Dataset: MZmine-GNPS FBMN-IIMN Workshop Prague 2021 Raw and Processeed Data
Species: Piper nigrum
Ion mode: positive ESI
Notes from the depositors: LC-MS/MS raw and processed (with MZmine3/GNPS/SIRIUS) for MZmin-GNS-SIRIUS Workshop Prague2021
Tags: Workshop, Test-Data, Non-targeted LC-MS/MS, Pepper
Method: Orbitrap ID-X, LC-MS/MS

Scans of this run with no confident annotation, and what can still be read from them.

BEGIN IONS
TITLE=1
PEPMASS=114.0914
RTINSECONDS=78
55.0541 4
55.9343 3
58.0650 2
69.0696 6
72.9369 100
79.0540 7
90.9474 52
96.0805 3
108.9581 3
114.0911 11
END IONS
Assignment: Best ion formula, uncertain: C6H12NO+. Some main peaks are unassigned, so the spectrum may be mixed.

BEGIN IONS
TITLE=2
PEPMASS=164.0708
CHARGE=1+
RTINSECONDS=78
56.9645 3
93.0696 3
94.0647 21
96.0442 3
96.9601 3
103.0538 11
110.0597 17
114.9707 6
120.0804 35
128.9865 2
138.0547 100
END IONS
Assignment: Ion C9H10NO2+, likely [M]+ of C9H10NO2; structure open. Confidence 0.74.
Structure candidates for C9H10NO2 [M]+, most likely first: 0.14 C=COC(=O)c1ccc[n+](C)c1 (in silico); 0.86 none of these
Fragment ions: 138.0547 C7H8NO2+ (C2H2 lost); 120.0804 C8H10N+ (CO2 lost); 110.0597 C6H8NO+ (C3H2O lost); 103.0538 C8H7+ (CH3NO2 lost); 94.0647 C6H8N+ (C3H2O2 lost)

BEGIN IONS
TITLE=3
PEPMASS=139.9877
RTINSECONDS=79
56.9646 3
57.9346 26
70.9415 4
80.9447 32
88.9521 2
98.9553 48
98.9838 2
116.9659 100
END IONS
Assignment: Likely inorganic or metal-containing ion. Confidence 0.80.

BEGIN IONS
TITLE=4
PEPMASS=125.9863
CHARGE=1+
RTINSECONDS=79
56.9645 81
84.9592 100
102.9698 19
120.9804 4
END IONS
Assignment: Probably not a sample metabolite as such: calcium adduct ion, CaC3H4NO2+. Confidence 0.65.

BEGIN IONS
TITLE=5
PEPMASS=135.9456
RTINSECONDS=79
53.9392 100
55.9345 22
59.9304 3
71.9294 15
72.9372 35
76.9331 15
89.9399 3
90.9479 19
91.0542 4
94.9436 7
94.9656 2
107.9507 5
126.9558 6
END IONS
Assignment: Likely inorganic or metal-containing ion. Confidence 0.80.

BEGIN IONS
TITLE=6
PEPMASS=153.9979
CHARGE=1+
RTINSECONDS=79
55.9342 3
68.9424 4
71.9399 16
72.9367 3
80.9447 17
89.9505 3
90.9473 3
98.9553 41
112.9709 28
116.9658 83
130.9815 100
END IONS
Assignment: Likely inorganic or metal-containing ion. Confidence 0.80.

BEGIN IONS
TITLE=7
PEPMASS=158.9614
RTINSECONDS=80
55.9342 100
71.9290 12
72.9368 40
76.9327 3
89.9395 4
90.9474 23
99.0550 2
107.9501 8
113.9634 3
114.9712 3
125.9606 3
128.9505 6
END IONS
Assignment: Likely inorganic or metal-containing ion. Confidence 0.80.

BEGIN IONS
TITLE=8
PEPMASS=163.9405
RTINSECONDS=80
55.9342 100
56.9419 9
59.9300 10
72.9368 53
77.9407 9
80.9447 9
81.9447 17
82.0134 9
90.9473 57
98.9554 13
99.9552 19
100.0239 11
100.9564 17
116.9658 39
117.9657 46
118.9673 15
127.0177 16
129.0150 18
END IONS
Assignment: Likely inorganic or metal-containing ion. Confidence 0.80.

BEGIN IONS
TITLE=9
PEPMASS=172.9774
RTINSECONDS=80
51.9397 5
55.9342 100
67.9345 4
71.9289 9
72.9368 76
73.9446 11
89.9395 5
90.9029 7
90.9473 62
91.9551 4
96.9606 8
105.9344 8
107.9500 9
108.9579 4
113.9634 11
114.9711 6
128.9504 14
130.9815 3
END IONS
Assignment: Likely inorganic or metal-containing ion. Confidence 0.80.

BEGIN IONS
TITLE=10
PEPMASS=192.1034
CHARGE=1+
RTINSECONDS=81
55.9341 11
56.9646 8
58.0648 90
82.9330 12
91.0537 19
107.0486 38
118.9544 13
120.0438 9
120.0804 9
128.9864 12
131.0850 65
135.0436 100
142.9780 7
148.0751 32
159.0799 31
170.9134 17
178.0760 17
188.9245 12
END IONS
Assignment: Fragments with one fitting formula: 120.0804 C8H10N+, 58.0648 C3H8N+. Formula: undetermined. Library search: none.

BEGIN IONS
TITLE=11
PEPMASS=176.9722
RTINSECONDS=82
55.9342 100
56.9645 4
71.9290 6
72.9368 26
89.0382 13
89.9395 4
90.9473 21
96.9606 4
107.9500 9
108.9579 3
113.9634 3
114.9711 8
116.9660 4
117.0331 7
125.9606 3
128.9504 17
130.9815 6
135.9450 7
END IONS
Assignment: Likely inorganic or metal-containing ion. Confidence 0.80.

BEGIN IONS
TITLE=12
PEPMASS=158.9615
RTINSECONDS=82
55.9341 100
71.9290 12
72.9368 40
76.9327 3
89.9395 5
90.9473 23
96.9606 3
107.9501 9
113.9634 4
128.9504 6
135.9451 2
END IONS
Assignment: Likely inorganic or metal-containing ion. Confidence 0.80.

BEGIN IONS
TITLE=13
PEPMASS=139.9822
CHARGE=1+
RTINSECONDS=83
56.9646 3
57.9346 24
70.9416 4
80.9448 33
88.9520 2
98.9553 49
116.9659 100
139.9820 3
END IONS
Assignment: Likely inorganic or metal-containing ion. Confidence 0.80.

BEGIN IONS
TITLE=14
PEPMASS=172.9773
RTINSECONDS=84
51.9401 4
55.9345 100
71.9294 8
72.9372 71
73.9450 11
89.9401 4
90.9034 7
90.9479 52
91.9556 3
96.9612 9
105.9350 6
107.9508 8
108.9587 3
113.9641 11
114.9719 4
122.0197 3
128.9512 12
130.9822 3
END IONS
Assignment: Likely inorganic or metal-containing ion. Confidence 0.80.

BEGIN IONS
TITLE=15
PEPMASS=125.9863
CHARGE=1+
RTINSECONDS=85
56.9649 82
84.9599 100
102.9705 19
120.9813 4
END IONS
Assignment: Probably not a sample metabolite as such: calcium adduct ion, CaC3H4NO2+. Confidence 0.65.
